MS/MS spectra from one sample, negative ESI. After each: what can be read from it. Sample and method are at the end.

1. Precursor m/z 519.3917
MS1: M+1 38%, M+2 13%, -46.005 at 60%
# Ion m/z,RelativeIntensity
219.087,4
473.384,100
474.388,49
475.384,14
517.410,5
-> Composition C28H55O8-; not identified further. A better scan would help confirm this. Confidence 0.96. RT 625 s.
Peaks:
- 219.087 C9H15O6-
- 473.384 C27H53O6- loss of CH2O2

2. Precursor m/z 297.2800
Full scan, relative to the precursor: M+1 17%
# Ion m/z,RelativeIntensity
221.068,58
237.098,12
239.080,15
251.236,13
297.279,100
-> Composition C19H37O2-; not identified further. RT 627 s.

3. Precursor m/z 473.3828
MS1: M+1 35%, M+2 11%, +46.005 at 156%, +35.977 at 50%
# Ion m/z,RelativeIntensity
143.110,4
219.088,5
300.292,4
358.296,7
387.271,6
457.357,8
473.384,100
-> Tentative composition C27H53O6-. A better scan would help confirm this. RT 627 s.

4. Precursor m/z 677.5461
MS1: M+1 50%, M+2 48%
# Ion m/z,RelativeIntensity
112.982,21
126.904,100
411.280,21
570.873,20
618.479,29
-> Likely inorganic or metal-containing ion. A better scan would help confirm this. Confidence 0.78. RT 628 s.

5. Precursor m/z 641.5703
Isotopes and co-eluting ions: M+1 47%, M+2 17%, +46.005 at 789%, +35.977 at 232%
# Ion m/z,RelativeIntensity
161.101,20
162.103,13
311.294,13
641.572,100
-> Tentative composition C39H77O6-. A better scan would help confirm this. RT 629 s.

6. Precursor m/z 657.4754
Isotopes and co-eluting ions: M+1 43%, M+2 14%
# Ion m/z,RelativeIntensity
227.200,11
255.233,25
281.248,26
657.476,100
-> Tentative composition C40H65O7-. Confidence 0.71. RT 630 s.
Peaks:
- 255.233 C16H31O2-
- 281.248 C18H33O2-
- 657.476 C40H65O7- precursor

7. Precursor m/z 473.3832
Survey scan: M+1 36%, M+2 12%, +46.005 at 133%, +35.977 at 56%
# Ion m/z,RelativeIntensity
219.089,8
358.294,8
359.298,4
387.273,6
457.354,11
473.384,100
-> Tentative composition C27H53O6-. A better scan would help confirm this. RT 632 s.

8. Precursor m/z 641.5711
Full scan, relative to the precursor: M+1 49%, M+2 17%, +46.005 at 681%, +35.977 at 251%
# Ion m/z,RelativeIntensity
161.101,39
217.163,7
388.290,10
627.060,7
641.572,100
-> Tentative composition C39H77O6-. A better scan would help confirm this. RT 632 s.

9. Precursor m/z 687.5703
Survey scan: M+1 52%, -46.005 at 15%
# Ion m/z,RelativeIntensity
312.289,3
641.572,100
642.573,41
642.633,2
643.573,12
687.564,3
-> Likely inorganic or metal-containing ion. Confidence 0.80. RT 633 s.

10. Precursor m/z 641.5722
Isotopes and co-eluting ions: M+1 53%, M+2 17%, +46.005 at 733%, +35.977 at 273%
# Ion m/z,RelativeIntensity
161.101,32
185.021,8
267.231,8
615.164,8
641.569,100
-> Tentative composition C39H77O6-. A better scan would help confirm this. RT 634 s.

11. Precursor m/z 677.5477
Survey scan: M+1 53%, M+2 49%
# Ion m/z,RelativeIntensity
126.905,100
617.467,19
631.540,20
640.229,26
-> Likely inorganic or metal-containing ion. A better scan would help confirm this. Confidence 0.78. RT 634 s.

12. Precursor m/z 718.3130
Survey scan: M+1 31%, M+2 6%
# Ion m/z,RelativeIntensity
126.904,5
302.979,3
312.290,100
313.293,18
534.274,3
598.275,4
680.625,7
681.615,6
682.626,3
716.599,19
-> No confident match or formula. RT 636 s.

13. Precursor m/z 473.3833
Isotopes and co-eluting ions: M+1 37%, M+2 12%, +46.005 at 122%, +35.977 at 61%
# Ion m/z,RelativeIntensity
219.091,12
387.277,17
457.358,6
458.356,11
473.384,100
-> Composition C27H53O6-; not identified further. A better scan would help confirm this. RT 636 s.

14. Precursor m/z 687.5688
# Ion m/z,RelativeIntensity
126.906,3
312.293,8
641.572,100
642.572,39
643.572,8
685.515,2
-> Likely inorganic or metal-containing ion. Confidence 0.80. RT 636 s.

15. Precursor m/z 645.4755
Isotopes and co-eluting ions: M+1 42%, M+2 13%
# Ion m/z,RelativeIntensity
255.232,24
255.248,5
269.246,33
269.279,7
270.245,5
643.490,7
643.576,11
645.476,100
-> Tentative composition C36H69O7S-. A better scan would help confirm this. RT 638 s.

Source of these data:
Organism or sample type: Asparagopsis taxiformis
Mass spectrometer: Bruker timsTOF
Preparation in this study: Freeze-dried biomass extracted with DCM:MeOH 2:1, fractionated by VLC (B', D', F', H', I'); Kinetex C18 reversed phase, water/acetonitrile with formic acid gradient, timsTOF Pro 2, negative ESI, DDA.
Time: Summer
Sampling year: 2021
Material: gametophyte thalli
Sample metadata: chromatography: Reversed phase; Phenomenex Kinetex C18 (50 x 2.1mm,1.7um); sample source: sample
Project: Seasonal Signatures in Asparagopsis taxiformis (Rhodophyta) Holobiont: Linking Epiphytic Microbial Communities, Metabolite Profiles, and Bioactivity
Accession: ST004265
